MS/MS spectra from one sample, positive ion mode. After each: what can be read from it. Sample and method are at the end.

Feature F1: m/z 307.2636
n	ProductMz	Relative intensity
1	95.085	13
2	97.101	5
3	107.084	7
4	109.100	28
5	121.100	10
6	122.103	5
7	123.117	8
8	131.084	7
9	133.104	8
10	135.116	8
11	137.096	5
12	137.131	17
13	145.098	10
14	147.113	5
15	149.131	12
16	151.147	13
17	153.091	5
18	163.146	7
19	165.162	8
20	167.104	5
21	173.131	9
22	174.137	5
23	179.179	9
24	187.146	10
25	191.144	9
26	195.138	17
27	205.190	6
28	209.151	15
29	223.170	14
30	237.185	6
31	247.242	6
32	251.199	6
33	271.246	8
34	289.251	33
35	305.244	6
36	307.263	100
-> Ion formula C20H35O2+; adduct and structure open. Retention 9.8 min.

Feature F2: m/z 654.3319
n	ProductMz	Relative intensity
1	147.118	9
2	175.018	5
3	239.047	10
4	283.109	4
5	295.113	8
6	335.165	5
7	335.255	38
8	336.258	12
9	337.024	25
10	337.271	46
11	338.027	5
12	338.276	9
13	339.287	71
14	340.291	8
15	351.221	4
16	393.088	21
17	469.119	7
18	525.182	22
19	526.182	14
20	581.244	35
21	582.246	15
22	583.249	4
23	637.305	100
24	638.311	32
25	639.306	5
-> Best ion formula, uncertain: C33H54NO8P2+. Confidence 0.66. Retention 9.8 min.
Assigned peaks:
  638.311 = C33H52O8P2+•
  637.305 = C33H51O8P2+ loss of NH3
  581.244 = C29H43O8P2+ loss of C4H11N
  525.182 = C25H35O8P2+ loss of C8H19N
  469.119 = C21H27O8P2+ loss of C12H27N
  393.088 = C18H21NO5P2+•
  351.221 = C17H37O3P2+
  339.287 = C21H39O3+
  337.271 = C21H37O3+
  335.165 = C22H23O3+
  283.109 = C14H20O4P+
  239.047 = C11H12O4P+
  147.118 = C11H15+

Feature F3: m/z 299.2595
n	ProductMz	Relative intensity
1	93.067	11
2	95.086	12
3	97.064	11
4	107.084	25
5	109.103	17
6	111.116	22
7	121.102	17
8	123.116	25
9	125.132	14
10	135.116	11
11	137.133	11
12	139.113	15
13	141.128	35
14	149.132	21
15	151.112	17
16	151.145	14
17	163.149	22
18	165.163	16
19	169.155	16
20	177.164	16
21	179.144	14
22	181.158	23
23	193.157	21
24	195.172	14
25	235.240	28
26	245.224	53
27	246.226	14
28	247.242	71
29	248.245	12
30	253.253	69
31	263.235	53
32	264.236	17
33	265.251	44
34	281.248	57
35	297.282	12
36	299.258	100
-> Ion formula C18H35O3+; adduct and structure open. Retention 9.8 min.

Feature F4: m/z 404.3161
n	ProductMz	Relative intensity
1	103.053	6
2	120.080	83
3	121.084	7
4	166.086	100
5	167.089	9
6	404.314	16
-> Likely Phe-C16:0, CCCCCCCCCCCCCCCC(=O)NC(Cc1ccccc1)C(=O)O or a close isomer (C25H41NO3, [M+H]+). Class: Carboxylic acids and derivatives. Confidence 0.89. Retention 9.9 min.
Possible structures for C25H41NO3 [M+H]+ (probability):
  Phe-C16:0, CCCCCCCCCCCCCCCC(=O)NC(Cc1ccccc1)C(=O)O, p=89%
  something else, p=11%
Assigned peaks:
  404.314 = precursor
  166.086 = C9H12NO2+
  120.080 = C8H10N+
  103.053 = C8H7+

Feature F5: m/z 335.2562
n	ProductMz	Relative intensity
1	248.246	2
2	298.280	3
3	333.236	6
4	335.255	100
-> Ion formula C19H36NaO3+; adduct and structure open. Another ion of the same compound would help confirm this. Retention 9.9 min.

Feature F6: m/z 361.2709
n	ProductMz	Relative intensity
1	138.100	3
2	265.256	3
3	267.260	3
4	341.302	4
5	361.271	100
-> Ion formula C21H38NaO3+; adduct and structure open. Another ion of the same compound would help confirm this. Retention 9.9 min.

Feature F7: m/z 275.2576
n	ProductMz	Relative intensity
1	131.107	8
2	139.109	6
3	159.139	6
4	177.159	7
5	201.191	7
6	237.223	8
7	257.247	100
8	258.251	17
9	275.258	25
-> Ion formula C16H35O3+; adduct and structure open. A better scan would help confirm this. Confidence 0.91. Retention 9.9 min.
Assigned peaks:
  275.258 = precursor
  257.247 = C16H33O2+ loss of H2O
  131.107 = C7H15O2+ loss of C9H20O

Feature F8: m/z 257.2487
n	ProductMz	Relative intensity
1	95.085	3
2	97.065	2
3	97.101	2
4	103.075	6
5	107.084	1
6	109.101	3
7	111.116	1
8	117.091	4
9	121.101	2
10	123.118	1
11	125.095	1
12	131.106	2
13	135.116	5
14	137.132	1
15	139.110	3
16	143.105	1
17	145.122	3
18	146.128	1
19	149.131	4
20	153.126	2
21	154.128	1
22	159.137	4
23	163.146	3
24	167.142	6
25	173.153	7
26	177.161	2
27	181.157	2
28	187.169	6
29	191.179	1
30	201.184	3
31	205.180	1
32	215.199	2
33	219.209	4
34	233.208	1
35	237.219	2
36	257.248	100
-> Best ion formula, uncertain: C16H33O2+. Confidence 0.80. Retention 10.0 min.
Possible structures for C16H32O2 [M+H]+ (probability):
  Methyl pentadecanoate, CCCCCCCCCCCCCCC(=O)OC, p=18%
  something else, p=82%
Assigned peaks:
  257.248 = precursor
  201.184 = C12H25O2+ loss of C4H8
  191.179 = C14H23+ loss of C2H10O2
  187.169 = C11H23O2+ loss of C5H10
  173.153 = C10H21O2+ loss of C6H12
  145.122 = C8H17O2+ loss of C8H16
  137.132 = C10H17+ loss of C6H16O2
  135.116 = C10H15+ loss of C6H18O2
  131.106 = C7H15O2+ loss of C9H18
  121.101 = C9H13+ loss of C7H20O2
  117.091 = C6H13O2+ loss of C10H20
  111.116 = C8H15+ loss of C8H18O2
  109.101 = C8H13+ loss of C8H20O2
  103.075 = C5H11O2+ loss of C11H22
  97.101 = C7H13+ loss of C9H20O2
  97.065 = C6H9O+ loss of C10H24O
  95.085 = C7H11+ loss of C9H22O2

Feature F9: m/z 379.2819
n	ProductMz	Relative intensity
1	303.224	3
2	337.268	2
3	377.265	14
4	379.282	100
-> Ion formula C21H40NaO4+; adduct and structure open. A better scan would help confirm this. Retention 10.0 min.

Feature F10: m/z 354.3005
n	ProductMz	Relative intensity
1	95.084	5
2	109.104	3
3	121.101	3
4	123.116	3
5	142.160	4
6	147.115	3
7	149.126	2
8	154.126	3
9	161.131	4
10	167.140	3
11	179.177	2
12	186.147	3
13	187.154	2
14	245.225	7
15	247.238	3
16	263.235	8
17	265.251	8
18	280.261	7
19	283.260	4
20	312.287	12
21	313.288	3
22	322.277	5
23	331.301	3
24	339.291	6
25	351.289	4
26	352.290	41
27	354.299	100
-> Ion formula C21H40NO3+; adduct and structure open. A better scan would help confirm this. Retention 10.0 min.

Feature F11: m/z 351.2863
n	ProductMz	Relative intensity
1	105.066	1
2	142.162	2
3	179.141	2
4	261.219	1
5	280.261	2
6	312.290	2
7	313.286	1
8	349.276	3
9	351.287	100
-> Ion formula C20H40NaO3+; adduct and structure open. Another ion of the same compound would help confirm this. Retention 10.0 min.

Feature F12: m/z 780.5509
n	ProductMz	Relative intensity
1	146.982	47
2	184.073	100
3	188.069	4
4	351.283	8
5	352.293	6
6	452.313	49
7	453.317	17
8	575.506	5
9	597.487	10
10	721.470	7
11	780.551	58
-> Likely formula C44H78NO8P ([M+H]+, ion C44H79NO8P+). Confidence 0.76. Retention 10.0 min.
Assigned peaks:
  780.551 = precursor
  452.313 = C22H47NO6P+
  184.073 = C5H15NO4P+

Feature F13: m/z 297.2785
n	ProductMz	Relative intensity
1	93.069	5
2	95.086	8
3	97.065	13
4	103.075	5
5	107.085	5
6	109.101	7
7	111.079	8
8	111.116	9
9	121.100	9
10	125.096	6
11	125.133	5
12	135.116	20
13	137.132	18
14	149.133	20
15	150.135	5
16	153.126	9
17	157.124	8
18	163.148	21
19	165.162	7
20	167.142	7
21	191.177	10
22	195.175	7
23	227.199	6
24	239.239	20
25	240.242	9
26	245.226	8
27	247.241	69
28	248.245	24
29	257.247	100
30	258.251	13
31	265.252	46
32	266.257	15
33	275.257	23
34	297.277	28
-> A weak lead: FA 18:1 methyl ester, C19H36O2, [M+H]+. Confidence 0.63. Retention 10.0 min.
Assigned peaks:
  297.277 = precursor
  265.252 = C18H33O+ loss of CH4O
  257.247 = C16H33O2+ loss of C3H4
  247.241 = C18H31+ loss of CH6O2
  245.226 = C18H29+ loss of CH8O2
  227.199 = C14H27O2+ loss of C5H10
  195.175 = C13H23O+ loss of C6H14O
  167.142 = C11H19O+ loss of C8H18O
  163.148 = C12H19+ loss of C7H18O2
  153.126 = C10H17O+ loss of C9H20O
  149.133 = C11H17+ loss of C8H20O2
  137.132 = C10H17+ loss of C9H20O2
  135.116 = C10H15+ loss of C9H22O2
  125.133 = C9H17+ loss of C10H20O2
  125.096 = C8H13O+ loss of C11H24O
  111.116 = C8H15+ loss of C11H22O2
  109.101 = C8H13+ loss of C11H24O2
  107.085 = C8H11+ loss of C11H26O2
  103.075 = C5H11O2+ loss of C14H26
  97.065 = C6H9O+
  95.086 = C7H11+
  93.069 = C7H9+

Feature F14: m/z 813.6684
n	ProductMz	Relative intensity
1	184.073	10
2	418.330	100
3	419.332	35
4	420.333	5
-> A weak lead: FA 18:1 amide of leucine, C24H45NO3, [2M+Na]+. Another ion of the same compound would help confirm this. Confidence 0.67. Retention 10.1 min.
Assigned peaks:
  184.073 = C10H11NNaO+

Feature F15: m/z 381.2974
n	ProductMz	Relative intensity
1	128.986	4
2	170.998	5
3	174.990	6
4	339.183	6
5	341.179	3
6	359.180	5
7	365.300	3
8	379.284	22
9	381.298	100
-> Best ion formula, uncertain: C21H42NaO4+. A better scan would help confirm this. Retention 10.1 min.

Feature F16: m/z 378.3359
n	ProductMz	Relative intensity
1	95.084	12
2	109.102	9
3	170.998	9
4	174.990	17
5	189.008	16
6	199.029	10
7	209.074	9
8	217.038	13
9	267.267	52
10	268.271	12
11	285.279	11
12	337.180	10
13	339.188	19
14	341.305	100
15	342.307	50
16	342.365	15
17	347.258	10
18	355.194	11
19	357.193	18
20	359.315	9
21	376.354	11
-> Best ion formula, uncertain: C24H44NO2+. Another ion of the same compound would help confirm this. Retention 10.1 min.

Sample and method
Species: Homo sapiens
Instrument: maXis
Study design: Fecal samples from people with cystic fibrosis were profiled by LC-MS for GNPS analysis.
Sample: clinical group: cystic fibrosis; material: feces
Project: CF Fecal study
